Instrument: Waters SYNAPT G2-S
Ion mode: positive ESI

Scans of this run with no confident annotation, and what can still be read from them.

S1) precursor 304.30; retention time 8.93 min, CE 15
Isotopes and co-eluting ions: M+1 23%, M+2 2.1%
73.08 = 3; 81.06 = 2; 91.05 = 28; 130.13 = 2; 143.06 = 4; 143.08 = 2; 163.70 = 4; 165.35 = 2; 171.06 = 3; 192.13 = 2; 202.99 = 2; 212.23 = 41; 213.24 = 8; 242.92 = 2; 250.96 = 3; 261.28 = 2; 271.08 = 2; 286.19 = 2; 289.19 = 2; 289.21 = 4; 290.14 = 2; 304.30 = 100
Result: Composition C21H38N+; not identified further. This scan alone may not settle the call.

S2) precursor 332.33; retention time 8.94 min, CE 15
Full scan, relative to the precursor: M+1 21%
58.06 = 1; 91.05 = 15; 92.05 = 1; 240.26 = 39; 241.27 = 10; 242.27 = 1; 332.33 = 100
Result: Composition C23H42N+; not identified further. This scan alone may not settle the call.

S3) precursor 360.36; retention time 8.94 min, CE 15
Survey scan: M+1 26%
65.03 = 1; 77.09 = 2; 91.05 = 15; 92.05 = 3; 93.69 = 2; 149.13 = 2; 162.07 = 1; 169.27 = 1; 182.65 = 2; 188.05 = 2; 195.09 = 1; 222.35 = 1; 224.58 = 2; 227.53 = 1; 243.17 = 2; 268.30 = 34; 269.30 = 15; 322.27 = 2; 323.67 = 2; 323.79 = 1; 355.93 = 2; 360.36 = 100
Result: [M]+ of C25H46N; probably Cetalkonium, CCCCCCCCCCCCCCCC[N+](C)(C)Cc1ccccc1 or a near isomer. This scan alone may not settle the call. Estimated probability 0.77.
Structure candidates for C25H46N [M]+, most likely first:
- Cetalkonium, CCCCCCCCCCCCCCCC[N+](C)(C)Cc1ccccc1 0.77
- none of these 0.23

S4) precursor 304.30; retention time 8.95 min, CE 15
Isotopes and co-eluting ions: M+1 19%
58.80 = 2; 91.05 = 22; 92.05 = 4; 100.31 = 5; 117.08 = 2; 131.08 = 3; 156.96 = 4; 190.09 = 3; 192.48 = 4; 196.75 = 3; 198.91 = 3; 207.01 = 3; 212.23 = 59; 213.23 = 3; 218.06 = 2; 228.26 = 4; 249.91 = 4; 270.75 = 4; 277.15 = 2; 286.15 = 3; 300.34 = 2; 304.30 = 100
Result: Composition C21H38N+; not identified further. This scan alone may not settle the call.

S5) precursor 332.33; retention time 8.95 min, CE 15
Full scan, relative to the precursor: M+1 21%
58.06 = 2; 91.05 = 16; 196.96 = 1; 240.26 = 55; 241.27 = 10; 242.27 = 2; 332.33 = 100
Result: Composition C23H42N+; not identified further. This scan alone may not settle the call.

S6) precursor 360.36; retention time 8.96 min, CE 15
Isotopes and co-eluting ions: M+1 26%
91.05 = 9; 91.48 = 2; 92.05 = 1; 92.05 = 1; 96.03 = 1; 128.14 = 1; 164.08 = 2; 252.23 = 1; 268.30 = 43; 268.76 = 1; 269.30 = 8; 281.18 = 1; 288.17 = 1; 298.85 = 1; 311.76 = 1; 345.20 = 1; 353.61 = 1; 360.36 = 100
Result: [M]+ of C25H46N; probably Cetalkonium, CCCCCCCCCCCCCCCC[N+](C)(C)Cc1ccccc1 or a near isomer. This scan alone may not settle the call. Estimated probability 0.77.
Structure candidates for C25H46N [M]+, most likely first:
- Cetalkonium, CCCCCCCCCCCCCCCC[N+](C)(C)Cc1ccccc1 0.77
- none of these 0.23

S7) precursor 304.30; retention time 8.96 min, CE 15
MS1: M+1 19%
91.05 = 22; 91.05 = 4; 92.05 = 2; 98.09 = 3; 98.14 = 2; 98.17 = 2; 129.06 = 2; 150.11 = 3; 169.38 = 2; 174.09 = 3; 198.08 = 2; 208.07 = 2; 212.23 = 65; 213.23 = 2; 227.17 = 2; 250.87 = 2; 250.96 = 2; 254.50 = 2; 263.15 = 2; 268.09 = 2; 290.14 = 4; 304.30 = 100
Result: Composition C21H38N+; not identified further. This scan alone may not settle the call.

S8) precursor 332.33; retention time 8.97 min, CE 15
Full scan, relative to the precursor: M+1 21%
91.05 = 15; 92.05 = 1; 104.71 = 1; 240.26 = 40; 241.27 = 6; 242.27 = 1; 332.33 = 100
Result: Composition C23H42N+; not identified further. This scan alone may not settle the call.

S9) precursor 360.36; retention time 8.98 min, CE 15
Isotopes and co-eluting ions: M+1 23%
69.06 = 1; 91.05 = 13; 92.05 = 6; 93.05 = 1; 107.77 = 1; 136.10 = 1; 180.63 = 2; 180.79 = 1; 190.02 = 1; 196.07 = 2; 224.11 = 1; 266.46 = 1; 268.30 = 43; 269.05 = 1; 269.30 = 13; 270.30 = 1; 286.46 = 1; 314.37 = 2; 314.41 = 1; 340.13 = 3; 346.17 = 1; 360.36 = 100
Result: [M]+ of C25H46N: Cetalkonium, CCCCCCCCCCCCCCCC[N+](C)(C)Cc1ccccc1, or an isomer much like it. Class: Benzene and substituted derivatives. This scan alone may not settle the call. Estimated probability 0.90.
Structure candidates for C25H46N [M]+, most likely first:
- Cetalkonium, CCCCCCCCCCCCCCCC[N+](C)(C)Cc1ccccc1 0.90
- none of these 0.10

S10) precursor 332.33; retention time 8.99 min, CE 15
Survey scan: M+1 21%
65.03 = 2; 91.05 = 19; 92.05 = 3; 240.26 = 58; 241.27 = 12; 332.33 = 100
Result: Composition C23H42N+; not identified further. This scan alone may not settle the call.

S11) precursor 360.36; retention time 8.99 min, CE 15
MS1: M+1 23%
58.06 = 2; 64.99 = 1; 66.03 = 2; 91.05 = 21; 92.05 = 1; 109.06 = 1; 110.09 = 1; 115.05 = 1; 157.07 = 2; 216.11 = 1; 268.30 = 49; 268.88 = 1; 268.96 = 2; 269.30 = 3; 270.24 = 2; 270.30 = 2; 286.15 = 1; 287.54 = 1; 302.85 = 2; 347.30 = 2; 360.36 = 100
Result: Composition C25H46N+; not identified further. This scan alone may not settle the call.

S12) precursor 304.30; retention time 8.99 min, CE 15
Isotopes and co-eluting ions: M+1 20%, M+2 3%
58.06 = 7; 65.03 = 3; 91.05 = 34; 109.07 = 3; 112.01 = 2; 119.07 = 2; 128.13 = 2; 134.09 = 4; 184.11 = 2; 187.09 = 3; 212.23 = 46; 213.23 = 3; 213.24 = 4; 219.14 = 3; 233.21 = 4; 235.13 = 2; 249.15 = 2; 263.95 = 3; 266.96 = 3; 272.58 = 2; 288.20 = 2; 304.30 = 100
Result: Composition C21H38N+; not identified further. This scan alone may not settle the call.

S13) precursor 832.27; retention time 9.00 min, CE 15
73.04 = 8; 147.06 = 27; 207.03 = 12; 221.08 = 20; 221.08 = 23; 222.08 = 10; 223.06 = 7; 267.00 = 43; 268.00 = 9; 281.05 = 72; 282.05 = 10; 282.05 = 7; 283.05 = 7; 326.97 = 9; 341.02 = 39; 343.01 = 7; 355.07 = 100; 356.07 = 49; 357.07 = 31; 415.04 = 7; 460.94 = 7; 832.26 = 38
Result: Reads as siloxane background ion. This scan alone may not settle the call. Estimated probability 0.93.

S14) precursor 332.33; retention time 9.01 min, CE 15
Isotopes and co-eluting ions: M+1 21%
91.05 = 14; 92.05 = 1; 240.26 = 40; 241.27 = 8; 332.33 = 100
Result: Composition C23H42N+; not identified further. This scan alone may not settle the call.

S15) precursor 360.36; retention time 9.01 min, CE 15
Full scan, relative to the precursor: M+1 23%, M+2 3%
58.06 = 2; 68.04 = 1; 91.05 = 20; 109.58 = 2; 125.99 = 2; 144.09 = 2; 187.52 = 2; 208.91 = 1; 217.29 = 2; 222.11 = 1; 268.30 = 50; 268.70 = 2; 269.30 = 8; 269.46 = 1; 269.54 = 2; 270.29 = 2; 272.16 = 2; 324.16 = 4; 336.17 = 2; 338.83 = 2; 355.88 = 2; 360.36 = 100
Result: [M]+ of C25H46N; probably Cetalkonium, CCCCCCCCCCCCCCCC[N+](C)(C)Cc1ccccc1 or a near isomer. This scan alone may not settle the call. Estimated probability 0.77.
Structure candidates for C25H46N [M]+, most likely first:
- Cetalkonium, CCCCCCCCCCCCCCCC[N+](C)(C)Cc1ccccc1 0.77
- none of these 0.23

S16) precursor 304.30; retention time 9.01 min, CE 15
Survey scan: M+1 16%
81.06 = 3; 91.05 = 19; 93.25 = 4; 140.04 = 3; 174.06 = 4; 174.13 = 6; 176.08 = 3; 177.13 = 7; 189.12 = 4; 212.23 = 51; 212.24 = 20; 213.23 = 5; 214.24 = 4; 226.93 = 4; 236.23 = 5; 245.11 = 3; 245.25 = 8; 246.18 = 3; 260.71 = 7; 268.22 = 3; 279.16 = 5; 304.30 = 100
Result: Composition C21H38N+; not identified further. This scan alone may not settle the call.

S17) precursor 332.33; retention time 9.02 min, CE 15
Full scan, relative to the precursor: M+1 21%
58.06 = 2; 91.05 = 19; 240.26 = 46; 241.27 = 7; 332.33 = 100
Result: Composition C23H42N+; not identified further. This scan alone may not settle the call.

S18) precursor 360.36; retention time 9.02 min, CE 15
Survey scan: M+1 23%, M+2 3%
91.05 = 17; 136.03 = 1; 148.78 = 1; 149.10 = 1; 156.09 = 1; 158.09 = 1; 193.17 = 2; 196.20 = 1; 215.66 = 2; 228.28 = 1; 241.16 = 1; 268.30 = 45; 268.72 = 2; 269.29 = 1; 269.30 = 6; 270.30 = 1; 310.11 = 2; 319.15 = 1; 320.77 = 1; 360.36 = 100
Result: [M]+ of C25H46N; probably Cetalkonium, CCCCCCCCCCCCCCCC[N+](C)(C)Cc1ccccc1 or a near isomer. This scan alone may not settle the call. Estimated probability 0.77.
Structure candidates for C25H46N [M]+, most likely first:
- Cetalkonium, CCCCCCCCCCCCCCCC[N+](C)(C)Cc1ccccc1 0.77
- none of these 0.23

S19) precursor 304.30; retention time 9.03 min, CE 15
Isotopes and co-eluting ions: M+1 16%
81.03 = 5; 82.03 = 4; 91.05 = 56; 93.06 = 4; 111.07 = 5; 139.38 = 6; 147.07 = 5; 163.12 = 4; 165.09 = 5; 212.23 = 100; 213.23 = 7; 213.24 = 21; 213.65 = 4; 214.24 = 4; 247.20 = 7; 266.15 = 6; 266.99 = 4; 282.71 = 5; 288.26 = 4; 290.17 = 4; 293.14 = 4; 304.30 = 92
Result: Composition C21H38N+; not identified further. This scan alone may not settle the call.

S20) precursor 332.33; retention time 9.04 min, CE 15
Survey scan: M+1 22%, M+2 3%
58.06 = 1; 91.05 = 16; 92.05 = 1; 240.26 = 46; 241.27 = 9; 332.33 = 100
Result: Composition C23H42N+; not identified further. This scan alone may not settle the call.

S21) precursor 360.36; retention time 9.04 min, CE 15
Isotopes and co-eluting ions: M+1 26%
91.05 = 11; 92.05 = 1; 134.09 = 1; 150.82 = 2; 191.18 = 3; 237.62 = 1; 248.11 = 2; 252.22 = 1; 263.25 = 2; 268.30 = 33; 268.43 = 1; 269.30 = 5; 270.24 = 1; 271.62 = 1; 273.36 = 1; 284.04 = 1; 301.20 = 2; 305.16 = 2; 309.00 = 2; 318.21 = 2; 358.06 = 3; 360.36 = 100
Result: [M]+ of C25H46N; probably Cetalkonium, CCCCCCCCCCCCCCCC[N+](C)(C)Cc1ccccc1 or a near isomer. This scan alone may not settle the call. Estimated probability 0.77.
Structure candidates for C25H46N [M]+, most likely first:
- Cetalkonium, CCCCCCCCCCCCCCCC[N+](C)(C)Cc1ccccc1 0.77
- none of these 0.23

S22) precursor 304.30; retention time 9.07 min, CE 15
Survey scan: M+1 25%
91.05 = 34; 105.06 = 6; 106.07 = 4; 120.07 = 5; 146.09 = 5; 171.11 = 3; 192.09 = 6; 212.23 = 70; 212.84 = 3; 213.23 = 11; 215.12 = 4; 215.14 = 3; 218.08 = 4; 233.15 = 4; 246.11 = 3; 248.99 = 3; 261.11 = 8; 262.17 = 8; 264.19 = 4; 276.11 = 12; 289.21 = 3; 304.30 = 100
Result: Composition C21H38N+; not identified further. This scan alone may not settle the call.
